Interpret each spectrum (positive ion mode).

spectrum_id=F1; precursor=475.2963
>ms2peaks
- 421.211[8]
- 393.982[8]
- 376.222[8]
- 373.240[9]
- 364.174[19]
- 363.170[51]
- 308.116[8]
- 307.110[37] (C16H20O4P+ (C12H24 lost))
- 301.137[7]
- 252.050[20]
- 251.047[100] (C12H12O4P+)
- 239.203[8]
- 185.899[9]
- 180.906[9]
- 178.051[10]
- 177.163[8] (C13H21+)
- 142.954[10]
- 135.011[10]
Assignment: C28H44O4P+; most likely C28H43O4P as [M+H]+. No structure assigned. Likely class: Organic phosphoric acids and derivatives. Eluted at 522 s.
Ranked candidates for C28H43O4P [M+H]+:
- bis(4-tert-butylphenyl) 2-ethylhexyl phosphate, CCCCC(CC)COP(=O)(Oc1ccc(C(C)(C)C)cc1)Oc1ccc(C(C)(C)C)cc1 0.20
- CC(C)(C)CC(C)(C)c1ccc(OP(=O)(O)Oc2ccc(C(C)(C)CC(C)(C)C)cc2)cc1 0.18
- bis(2,4-ditert-butylphenyl) hydrogen phosphate, CC(C)(C)c1ccc(OP(=O)(O)Oc2ccc(C(C)(C)C)cc2C(C)(C)C)c(C(C)(C)C)c1 0.05
- something else 0.57

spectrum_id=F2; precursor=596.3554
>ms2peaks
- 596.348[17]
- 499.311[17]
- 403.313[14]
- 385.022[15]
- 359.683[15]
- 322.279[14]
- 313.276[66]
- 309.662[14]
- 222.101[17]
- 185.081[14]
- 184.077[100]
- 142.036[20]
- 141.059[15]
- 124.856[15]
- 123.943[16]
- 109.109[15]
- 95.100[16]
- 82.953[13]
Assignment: Tentative composition C28H55NO10P+. A better scan would help confirm this. Eluted at 421 s.

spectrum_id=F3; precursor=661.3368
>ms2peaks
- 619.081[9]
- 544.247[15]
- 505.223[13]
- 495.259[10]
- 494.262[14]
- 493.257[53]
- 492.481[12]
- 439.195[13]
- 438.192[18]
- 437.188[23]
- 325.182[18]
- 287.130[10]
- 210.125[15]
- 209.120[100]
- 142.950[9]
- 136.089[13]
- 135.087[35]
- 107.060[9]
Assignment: Tentative composition C39H49O9+. A better scan would help confirm this. Eluted at 373 s.

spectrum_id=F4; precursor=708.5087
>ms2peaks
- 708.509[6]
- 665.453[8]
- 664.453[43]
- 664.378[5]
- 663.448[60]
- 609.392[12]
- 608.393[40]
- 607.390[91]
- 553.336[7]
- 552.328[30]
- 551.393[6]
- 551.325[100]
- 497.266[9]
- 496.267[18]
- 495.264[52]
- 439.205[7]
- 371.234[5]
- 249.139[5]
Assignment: Tentative composition C49H67NNaO+. A better scan would help confirm this. Eluted at 612 s.

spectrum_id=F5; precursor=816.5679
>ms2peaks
- 816.567[14] (C44H83NO10P+ (precursor))
- 812.535[7]
- 798.566[8] (C44H81NO9P+ (H2O lost))
- 655.490[7]
- 537.391[14] (C28H58O7P+)
- 522.352[9] (C26H53NO7P+)
- 474.296[7]
- 457.069[7]
- 305.273[7]
- 228.961[7]
- 185.077[11]
- 184.076[100] (C12H10NO+)
- 181.186[8]
- 139.119[7]
- 131.095[7]
- 109.107[7]
- 90.076[7]
- 86.105[8]
Assignment: A weak lead: PC 36:3;O2, C44H82NO10P, [M+H]+. A better scan would help confirm this. Eluted at 555 s.

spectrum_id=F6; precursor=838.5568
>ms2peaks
- 838.553[24] (C46H81NO10P+ (precursor))
- 836.608[15]
- 556.429[8]
- 501.463[9]
- 496.330[9]
- 458.035[9]
- 404.331[9]
- 393.311[8] (C21H46O4P+)
- 255.142[13]
- 246.046[8]
- 238.862[10]
- 222.098[9] (C8H16NO6+)
- 185.080[9]
- 184.076[100] (C12H10NO+)
- 178.130[8]
- 161.130[8]
- 125.005[9]
- 117.096[10]
Assignment: C46H81NO10P+; most likely C46H80NO10P as [M+H]+. No structure assigned. Likely class: Glycerophospholipids. Eluted at 556 s.

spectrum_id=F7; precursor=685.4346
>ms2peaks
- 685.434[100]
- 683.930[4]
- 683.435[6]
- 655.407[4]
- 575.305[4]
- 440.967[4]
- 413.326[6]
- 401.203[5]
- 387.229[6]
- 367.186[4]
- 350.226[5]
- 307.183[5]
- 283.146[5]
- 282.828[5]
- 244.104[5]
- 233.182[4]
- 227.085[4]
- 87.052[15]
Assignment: Composition C42H63NaO4P+; not identified further. Another ion of the same compound would help confirm this. Eluted at 596 s.

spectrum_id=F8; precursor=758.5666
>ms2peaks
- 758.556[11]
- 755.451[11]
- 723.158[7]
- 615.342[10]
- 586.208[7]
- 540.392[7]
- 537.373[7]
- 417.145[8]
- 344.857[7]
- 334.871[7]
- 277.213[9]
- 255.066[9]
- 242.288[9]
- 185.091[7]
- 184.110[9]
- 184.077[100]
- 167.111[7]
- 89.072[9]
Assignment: Composition C42H81NO8P+; not identified further. Eluted at 502 s.

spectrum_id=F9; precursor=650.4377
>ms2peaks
- 650.439[20] (C33H65NO9P+ (precursor))
- 430.304[6]
- 416.399[6]
- 347.253[5]
- 341.314[5]
- 338.189[6]
- 334.231[6]
- 317.086[5]
- 312.125[6]
- 307.106[7]
- 301.143[5]
- 282.059[5]
- 185.078[18]
- 184.076[100] (C12H10NO+)
- 177.825[5]
- 125.002[10]
- 102.059[5]
- 66.948[5]
Assignment: Likely the lipid PC 25:1;O (C33H64NO9P, [M+H]+). Eluted at 476 s.

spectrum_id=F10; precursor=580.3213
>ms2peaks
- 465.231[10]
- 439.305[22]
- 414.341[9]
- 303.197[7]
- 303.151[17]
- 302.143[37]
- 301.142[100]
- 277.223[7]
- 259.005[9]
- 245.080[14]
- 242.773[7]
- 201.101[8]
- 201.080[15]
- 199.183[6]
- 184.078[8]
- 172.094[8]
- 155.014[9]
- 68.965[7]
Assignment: Neutral losses: C2H8NO4P to 439.305. Eluted at 447 s.

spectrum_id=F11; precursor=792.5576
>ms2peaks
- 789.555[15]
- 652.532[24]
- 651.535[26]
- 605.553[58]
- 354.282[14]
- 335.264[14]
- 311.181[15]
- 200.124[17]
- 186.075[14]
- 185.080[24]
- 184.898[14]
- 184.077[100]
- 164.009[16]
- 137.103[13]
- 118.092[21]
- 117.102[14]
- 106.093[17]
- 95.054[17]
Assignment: Tentative composition C45H79NO8P+. A better scan would help confirm this. Eluted at 576 s.

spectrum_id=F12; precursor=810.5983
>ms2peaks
- 810.596[12] (C46H85NO8P+ (precursor))
- 808.583[6]
- 749.500[5]
- 185.076[16]
- 184.077[100] (C12H10NO+)
Assignment: Likely the lipid PC 38:4 (C46H84NO8P, [M+H]+). Eluted at 588 s.

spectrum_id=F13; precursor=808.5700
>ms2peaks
- 808.565[18] (C42H83NO11P+ (precursor))
- 790.563[11] (C42H81NO10P+ (H2O lost))
- 773.569[6]
- 679.414[7] (C34H64O11P+ (C8H19N lost))
- 651.437[7]
- 650.431[7]
- 560.351[7]
- 538.396[15]
- 537.393[9] (C28H58O7P+)
- 346.968[6]
- 323.010[7]
- 305.106[9]
- 291.230[6]
- 281.125[7]
- 242.006[6] (C5H9NO8P+)
- 223.154[7] (C10H23O5+)
- 184.076[100] (C12H10NO+)
- 163.081[7]
Assignment: C42H83NO11P+; most likely C42H82NO11P as [M+H]+. No structure assigned. Likely class: Glycerophospholipids. Eluted at 474 s.
Ranked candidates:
- CCCCCCCCCCCCCCCC(=O)OCC(COP(=O)([O-])OCC[N+](C)(C)C)OC(=O)CCCCCCCC1OOC(CCCCCCCC)O1 as [M+H]+ 0.38
- CCCCCCCCCCCCCCCC(=O)OCC(COP(=O)(O)OCC[N+](C)(C)C)OC(=O)CCCCCCCC1OOOC1CCCCCCCC as [M]+ 0.05
- something else 0.57

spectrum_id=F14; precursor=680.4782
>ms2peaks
- 678.406[8]
- 677.413[7]
- 664.456[27]
- 663.453[46] (C42H64O4P+ (NH3 lost))
- 609.392[12]
- 608.391[47]
- 607.388[57] (C38H56O4P+ (C4H11N lost))
- 553.335[6]
- 552.428[5]
- 552.331[35]
- 551.327[100] (C34H48O4P+ (C8H19N lost))
- 496.266[16]
- 495.262[79]
- 494.180[6]
- 439.204[13] (C26H32O4P+)
- 389.186[6] (C22H30O4P+)
- 296.991[6]
- 99.087[6]
Assignment: Likely Tris(2,4-di-tert-butylphenyl)phosphate, CC(C)(C)c1ccc(OP(=O)(Oc2ccc(C(C)(C)C)cc2C(C)(C)C)Oc2ccc(C(C)(C)C)cc2C(C)(C)C)c(C(C)(C)C)c1 (C42H63O4P, [M+NH4]+). Likely class: Organic phosphoric acids and derivatives. Eluted at 607 s.
Ranked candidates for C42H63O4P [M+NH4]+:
- Tris(2,4-di-tert-butylphenyl)phosphate, CC(C)(C)c1ccc(OP(=O)(Oc2ccc(C(C)(C)C)cc2C(C)(C)C)Oc2ccc(C(C)(C)C)cc2C(C)(C)C)c(C(C)(C)C)c1 0.78
- something else 0.22

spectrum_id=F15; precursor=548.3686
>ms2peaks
- 548.365[14] (C28H55NO7P+ (precursor))
- 546.504[9]
- 481.117[10]
- 455.151[10]
- 389.316[9] (C22H46O3P+ (C6H9NO4 lost))
- 385.185[10]
- 371.157[9]
- 343.201[9]
- 293.207[10]
- 279.195[9] (C17H27O3+)
- 278.180[9]
- 265.264[11]
- 263.029[11]
- 262.024[10]
- 184.075[100] (C12H10NO+)
- 125.002[11]
- 104.112[11]
- 86.101[10]
Assignment: A weak lead: LPC 20:2, C28H54NO7P, [M+H]+. Eluted at 424 s.

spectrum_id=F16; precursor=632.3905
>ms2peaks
- 630.344[11]
- 598.103[12]
- 571.217[12]
- 548.449[13]
- 547.356[12]
- 500.347[12]
- 359.815[10]
- 357.251[11]
- 331.240[14]
- 308.211[12]
- 211.131[12]
- 185.079[11]
- 184.075[100] (C12H10NO+)
- 175.077[12]
- 164.937[12]
- 135.101[11] (C6H15O3+)
- 133.090[12]
- 98.987[12]
Assignment: Tentative composition C32H59NO9P+. Likely class: Glycerophospholipids. Eluted at 452 s.

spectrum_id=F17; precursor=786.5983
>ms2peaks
- 786.604[13] (C44H85NO8P+ (precursor))
- 784.590[10]
- 605.554[13]
- 551.839[10]
- 514.099[10]
- 480.311[9] (C23H47NO7P+)
- 448.669[10]
- 444.280[10]
- 406.773[9]
- 391.292[10]
- 377.048[10]
- 348.202[11]
- 329.253[9]
- 313.275[10] (C19H37O3+)
- 261.796[9]
- 203.130[17] (C13H17NO+•)
- 184.076[100] (C12H10NO+)
- 137.063[9]
Assignment: Tentative composition C44H85NO8P+. Likely class: Glycerophospholipids. Eluted at 493 s.

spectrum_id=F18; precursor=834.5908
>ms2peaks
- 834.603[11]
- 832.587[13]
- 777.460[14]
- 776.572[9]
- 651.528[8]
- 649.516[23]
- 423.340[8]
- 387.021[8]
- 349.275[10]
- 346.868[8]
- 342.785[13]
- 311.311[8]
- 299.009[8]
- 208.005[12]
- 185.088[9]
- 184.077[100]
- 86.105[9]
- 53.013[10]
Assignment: Unknown. Eluted at 567 s.

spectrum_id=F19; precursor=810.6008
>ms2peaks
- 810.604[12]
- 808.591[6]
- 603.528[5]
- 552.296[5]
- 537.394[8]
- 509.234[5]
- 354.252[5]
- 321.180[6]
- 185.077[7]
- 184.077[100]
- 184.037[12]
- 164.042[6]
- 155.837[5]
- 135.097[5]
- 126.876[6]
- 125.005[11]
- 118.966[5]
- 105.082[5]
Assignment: Composition C46H85NO8P+; not identified further. Eluted at 527 s.

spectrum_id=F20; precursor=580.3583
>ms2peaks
- 580.359[12] (C28H55NO9P+ (precursor))
- 467.253[9] (C25H40O6P+ (C3H15NO3 lost))
- 386.181[11]
- 337.192[9]
- 305.208[8]
- 291.186[10]
- 267.003[8]
- 255.003[9]
- 244.875[9]
- 239.240[9]
- 217.102[8] (C17H13+)
- 185.078[9]
- 184.076[100] (C12H10NO+)
- 175.045[8]
- 170.925[10]
- 141.003[9]
- 130.091[9]
- 113.062[10]
Assignment: Tentative composition C28H55NO9P+. A better scan would help confirm this. Eluted at 425 s.

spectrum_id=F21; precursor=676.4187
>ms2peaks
- 676.418[17] (C34H63NO10P+ (precursor))
- 632.452[7]
- 616.378[9]
- 532.268[7] (C25H43NO9P+ (C9H20O lost))
- 421.232[7]
- 421.142[10]
- 375.174[8]
- 371.211[8]
- 368.818[7]
- 357.150[8] (C24H21O3+)
- 356.868[8]
- 336.226[8]
- 335.206[8] (C16H31O7+)
- 329.242[10]
- 321.220[8]
- 271.150[7]
- 184.076[100] (C12H10NO+)
- 135.085[7]
Assignment: A weak lead: PS 28:2, C34H62NO10P, [M+H]+. Eluted at 434 s.

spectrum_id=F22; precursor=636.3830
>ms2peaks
- 636.384[12] (C31H59NO10P+ (precursor))
- 405.190[10] (C15H34O10P+)
- 371.155[9]
- 363.212[10]
- 363.185[9]
- 353.238[11]
- 347.212[9]
- 336.225[10]
- 309.133[8] (C16H21O6+)
- 307.231[8]
- 300.140[9] (C21H18NO+)
- 282.283[10]
- 275.095[10]
- 185.079[10]
- 184.075[100] (C12H10NO+)
- 182.972[11]
- 125.006[14]
- 104.116[11]
Assignment: Tentative composition C31H59NO10P+. Eluted at 414 s.

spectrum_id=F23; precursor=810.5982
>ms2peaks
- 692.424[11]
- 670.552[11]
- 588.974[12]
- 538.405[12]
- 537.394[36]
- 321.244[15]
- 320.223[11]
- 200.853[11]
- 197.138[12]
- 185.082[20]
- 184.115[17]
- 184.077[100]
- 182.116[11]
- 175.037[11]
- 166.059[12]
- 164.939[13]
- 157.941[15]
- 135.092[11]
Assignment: Tentative composition C46H85NO8P+. Eluted at 492 s.

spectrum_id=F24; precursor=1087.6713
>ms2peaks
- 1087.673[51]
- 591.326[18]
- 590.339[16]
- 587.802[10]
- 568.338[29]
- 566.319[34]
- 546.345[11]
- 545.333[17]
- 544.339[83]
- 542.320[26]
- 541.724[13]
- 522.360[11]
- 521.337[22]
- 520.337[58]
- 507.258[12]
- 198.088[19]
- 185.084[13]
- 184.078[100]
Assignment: Tentative composition C56H101N2O14P2+. Another ion of the same compound would help confirm this. Some main peaks are unassigned, so the spectrum may be mixed. Eluted at 392 s.

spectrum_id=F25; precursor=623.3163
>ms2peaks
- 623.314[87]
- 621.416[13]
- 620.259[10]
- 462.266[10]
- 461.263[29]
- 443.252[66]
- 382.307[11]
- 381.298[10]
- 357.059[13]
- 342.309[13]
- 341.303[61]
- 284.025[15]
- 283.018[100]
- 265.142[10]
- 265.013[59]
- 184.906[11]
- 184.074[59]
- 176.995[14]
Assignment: Neutral losses: C6H10O5 to 461.263, C6H12O6 to 443.252. Eluted at 438 s.

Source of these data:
Organism or sample type: Mus musculus
Acquired on: maXis
Sex: female
Health: healthy
Extract: ethanol-water (9:1)
Method: extraction ethanol-water (9:1); C18 positive ESI
Genotype: germ free
Study: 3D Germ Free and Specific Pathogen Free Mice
